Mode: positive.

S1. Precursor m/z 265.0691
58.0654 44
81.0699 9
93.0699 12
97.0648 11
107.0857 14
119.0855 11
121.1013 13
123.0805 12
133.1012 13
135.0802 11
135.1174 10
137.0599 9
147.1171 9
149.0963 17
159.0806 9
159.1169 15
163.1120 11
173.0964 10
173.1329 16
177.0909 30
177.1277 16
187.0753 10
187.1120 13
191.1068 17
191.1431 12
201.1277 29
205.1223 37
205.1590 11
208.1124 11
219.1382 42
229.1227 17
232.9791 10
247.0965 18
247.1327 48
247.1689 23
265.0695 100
The ion is C12H10N4NaO2+. Another ion of the same compound would help confirm this. Retention time: 14.7 min.

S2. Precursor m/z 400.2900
59.0493 45 C3H7O+
87.0443 4
89.0598 61 C4H9O2+
103.0754 17 C5H11O2+
117.0910 13 C6H13O2+
122.0602 3
133.0860 100 C6H13O3+
147.1016 6 C7H15O3+
152.0706 10 C8H10NO2+
191.1279 8 C9H19O4+
Likely formula C18H38O8 ([M+NH4]+, ion C18H42NO8+). (p = 0.72). Retention time: 14.7 min.
Chance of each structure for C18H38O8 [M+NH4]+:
CC(CO)OCC(C)OCC(C)OCC(C)OCCOCCOCCO (in silico): 6%
CCCCOCCOCCOCCOCCOCCOCCOCCO: 4%
CC(O)COC(C)COC(C)COC(C)COCCOCCOCCO (in silico): 3%
none of these: 87%

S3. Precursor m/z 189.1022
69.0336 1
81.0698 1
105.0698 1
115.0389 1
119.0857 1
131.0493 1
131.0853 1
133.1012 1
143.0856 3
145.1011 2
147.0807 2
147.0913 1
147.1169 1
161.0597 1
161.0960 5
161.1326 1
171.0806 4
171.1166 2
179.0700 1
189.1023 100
Tentative composition C11H13N2O+. Retention time: 14.7 min.

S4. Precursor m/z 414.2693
59.0493 34 C3H7O+
73.0284 5 C3H5O2+
80.0544 5
87.0442 11 C4H7O2+
89.0598 33 C4H9O2+
102.0676 5
103.0390 100 C4H7O3+
103.0753 12 C5H11O2+
107.0703 5 C4H11O3+
112.1121 5
117.0547 33 C5H9O3+
117.0910 10 C6H13O2+
119.0702 8 C5H11O3+
131.0702 12 C6H11O3+
133.0859 19 C6H13O3+
141.0912 8 C8H13O2+
147.0652 26 C6H11O4+
147.1014 4 C7H15O3+
177.1121 4
205.1069 5 C9H17O5+
218.0456 13
219.0490 10 C8H11O7+
[M+NH4]+ of C18H36O9; best candidate, uncertain: CC(C)(C)OC(=O)COCCOCCOCCOCCOCCOCCO. Likely class: Carboxylic acids and derivatives. (p = 0.51). Retention time: 14.8 min.
Chance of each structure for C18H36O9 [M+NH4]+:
CC(C)(C)OC(=O)COCCOCCOCCOCCOCCOCCO: 51%
CCCCOC(=O)COCCOCCOCCOCCOCCOCCO: 6%
none of these: 43%

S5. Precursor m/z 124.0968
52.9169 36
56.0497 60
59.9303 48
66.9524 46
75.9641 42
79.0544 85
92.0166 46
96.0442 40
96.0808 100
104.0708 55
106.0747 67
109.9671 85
Tentative composition C4H14NO3+. A better scan would help confirm this. Retention time: 14.8 min.

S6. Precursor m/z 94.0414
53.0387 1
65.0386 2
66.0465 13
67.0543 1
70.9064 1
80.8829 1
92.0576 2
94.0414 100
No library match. No formula scored well. Neutral losses: CO to 66.0465. Small ions: 65.0386 C5H5+, 53.0387 C4H5+. Retention time: 14.8 min.

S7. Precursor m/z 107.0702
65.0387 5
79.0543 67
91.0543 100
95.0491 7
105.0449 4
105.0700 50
Tentative composition C4H11O3+. Another ion of the same compound would help confirm this. Retention time: 14.7 min.

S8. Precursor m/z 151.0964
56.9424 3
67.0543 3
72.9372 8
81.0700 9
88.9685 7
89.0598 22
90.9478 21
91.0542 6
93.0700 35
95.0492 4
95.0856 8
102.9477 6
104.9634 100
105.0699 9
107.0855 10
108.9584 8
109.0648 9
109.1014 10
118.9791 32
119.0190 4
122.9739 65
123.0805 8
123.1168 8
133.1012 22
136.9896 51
Likely formula C6H14O4 ([M+H]+, ion C6H15O4+). Some main peaks are unassigned, so the spectrum may be mixed. Retention time: 14.8 min.

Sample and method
Instrument: Q Exactive HF
Material: river surface water
Method: LC-HRMS Q Exactive HF, positive mode
Extract: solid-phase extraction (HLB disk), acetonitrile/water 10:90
Setting: river, Luxembourg monitoring
Data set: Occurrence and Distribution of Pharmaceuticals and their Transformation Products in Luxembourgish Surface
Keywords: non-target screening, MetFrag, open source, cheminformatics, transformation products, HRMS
